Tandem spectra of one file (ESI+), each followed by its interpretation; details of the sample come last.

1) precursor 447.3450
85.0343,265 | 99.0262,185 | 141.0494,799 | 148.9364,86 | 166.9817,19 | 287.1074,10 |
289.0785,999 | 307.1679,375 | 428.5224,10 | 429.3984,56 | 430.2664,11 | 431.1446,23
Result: Tentative composition C28H47O4+. This scan alone may not settle the call. Some main peaks are unassigned, so the spectrum may be mixed. Retention 65.7 min.

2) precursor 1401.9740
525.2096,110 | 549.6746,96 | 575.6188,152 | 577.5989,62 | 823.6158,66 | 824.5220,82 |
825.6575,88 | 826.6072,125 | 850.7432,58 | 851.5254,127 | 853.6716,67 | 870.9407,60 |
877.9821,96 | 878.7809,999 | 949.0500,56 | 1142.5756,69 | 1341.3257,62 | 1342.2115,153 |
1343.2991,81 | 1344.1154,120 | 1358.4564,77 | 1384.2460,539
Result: Tentative composition C77H143O17P2+. This ion alone may not settle the call. Some main peaks are unassigned, so the spectrum may be mixed. Retention 65.8 min.

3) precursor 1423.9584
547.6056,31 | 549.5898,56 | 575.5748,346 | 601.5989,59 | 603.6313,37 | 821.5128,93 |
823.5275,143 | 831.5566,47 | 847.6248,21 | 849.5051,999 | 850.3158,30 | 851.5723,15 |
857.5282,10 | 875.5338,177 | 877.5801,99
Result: Tentative composition C77H142NaO17P2+. This scan alone may not settle the call. Some main peaks are unassigned, so the spectrum may be mixed. Retention 65.8 min.

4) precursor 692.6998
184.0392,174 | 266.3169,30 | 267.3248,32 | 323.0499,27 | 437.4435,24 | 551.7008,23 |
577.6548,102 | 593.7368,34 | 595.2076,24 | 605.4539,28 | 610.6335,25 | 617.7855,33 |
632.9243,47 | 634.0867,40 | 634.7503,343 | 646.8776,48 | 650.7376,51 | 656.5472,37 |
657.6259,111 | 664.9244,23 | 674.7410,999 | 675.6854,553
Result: Reads as inorganic or metal-containing ion. (p = 0.65). Retention 65.9 min.

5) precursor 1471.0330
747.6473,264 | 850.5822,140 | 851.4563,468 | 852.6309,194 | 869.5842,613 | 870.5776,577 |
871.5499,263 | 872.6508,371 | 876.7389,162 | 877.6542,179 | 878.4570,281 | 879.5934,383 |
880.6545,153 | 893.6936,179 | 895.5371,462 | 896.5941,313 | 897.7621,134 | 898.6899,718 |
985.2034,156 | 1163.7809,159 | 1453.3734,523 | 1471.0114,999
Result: Tentative composition C81H150NO17P2+. Some main peaks are unassigned, so the spectrum may be mixed. Retention 66.0 min.

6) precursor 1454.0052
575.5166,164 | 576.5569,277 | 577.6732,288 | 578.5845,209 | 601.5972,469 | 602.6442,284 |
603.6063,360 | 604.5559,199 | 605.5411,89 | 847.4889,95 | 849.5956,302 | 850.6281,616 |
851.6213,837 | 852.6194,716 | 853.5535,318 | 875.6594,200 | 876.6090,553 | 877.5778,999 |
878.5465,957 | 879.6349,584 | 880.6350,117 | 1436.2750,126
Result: Tentative composition C81H147O17P2+. This ion alone may not settle the call. Some main peaks are unassigned, so the spectrum may be mixed. Retention 66.1 min.

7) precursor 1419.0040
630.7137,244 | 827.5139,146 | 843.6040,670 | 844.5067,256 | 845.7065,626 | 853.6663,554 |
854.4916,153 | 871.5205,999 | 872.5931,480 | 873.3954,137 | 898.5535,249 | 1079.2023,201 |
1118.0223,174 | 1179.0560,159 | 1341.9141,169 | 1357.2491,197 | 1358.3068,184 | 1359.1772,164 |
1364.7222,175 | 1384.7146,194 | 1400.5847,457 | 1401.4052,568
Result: Tentative composition C77H146NO17P2+. This scan alone may not settle the call. Some main peaks are unassigned, so the spectrum may be mixed. Retention 66.2 min.

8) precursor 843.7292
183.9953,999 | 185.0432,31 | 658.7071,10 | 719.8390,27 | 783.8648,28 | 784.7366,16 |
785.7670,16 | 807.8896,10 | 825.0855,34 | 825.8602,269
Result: Tentative composition C49H100N2O6P+. This scan alone may not settle the call. Retention 66.3 min.

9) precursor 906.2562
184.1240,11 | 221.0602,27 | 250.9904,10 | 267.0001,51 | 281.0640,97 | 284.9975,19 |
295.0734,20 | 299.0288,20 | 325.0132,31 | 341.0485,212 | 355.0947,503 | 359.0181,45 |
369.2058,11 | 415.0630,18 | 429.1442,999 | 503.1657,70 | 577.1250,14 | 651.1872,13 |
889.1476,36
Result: Reads as siloxane background ion. This scan alone may not settle the call. (p = 0.93). Retention 66.4 min.

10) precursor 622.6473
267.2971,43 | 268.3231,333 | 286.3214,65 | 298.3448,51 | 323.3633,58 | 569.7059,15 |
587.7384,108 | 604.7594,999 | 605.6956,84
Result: Composition C41H84NO2+; not identified further. This scan alone may not settle the call. Some main peaks are unassigned, so the spectrum may be mixed. Retention 66.5 min.

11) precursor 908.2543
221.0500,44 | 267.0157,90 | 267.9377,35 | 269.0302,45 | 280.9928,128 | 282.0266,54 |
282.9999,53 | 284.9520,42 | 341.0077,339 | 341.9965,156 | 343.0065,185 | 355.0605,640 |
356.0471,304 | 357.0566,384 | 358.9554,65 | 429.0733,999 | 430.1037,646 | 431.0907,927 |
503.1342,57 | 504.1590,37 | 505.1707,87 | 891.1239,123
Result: Reads as siloxane background ion. This scan alone may not settle the call. (p = 0.93). Retention 66.5 min.

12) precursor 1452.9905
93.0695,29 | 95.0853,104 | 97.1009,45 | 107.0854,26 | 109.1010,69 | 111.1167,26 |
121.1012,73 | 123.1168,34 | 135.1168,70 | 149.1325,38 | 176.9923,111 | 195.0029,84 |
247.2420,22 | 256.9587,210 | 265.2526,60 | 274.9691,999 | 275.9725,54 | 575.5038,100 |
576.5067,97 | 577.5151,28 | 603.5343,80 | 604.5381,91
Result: Tentatively the lipid CL 70:4 (C79H146O17P2, [M+Na]+). What was isolated is the M+1 isotope of that ion. (p = 0.53). Retention 66.6 min.

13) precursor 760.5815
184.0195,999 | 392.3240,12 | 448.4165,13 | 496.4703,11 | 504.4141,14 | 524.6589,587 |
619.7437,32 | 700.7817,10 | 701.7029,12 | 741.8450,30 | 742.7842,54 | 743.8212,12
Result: Composition C42H83NO8P+; not identified further. This scan alone may not settle the call. Some main peaks are unassigned, so the spectrum may be mixed. Retention 66.6 min.

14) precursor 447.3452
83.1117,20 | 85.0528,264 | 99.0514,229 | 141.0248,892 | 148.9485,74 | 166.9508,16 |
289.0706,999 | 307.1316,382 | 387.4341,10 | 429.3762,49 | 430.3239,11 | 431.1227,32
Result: Tentative composition C28H47O4+. This scan alone may not settle the call. Some main peaks are unassigned, so the spectrum may be mixed. Retention 66.7 min.

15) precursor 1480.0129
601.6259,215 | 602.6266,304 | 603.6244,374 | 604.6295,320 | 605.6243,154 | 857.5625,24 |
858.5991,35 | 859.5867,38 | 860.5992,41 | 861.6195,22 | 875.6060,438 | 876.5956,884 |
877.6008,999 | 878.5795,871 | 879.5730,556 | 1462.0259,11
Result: Tentative composition C81H148NaO17P2+. What was isolated is the M+2 isotope of that ion. Retention 66.8 min.

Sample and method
Source: Homo sapiens
Instrument: LTQ Orbitrap Velos
Sample metadata: time: 0 hours; material: Calu-3 2B4 cells; treatment: MERS-CoV expressing RFP infection; method: lipidomics, positive mode
Study: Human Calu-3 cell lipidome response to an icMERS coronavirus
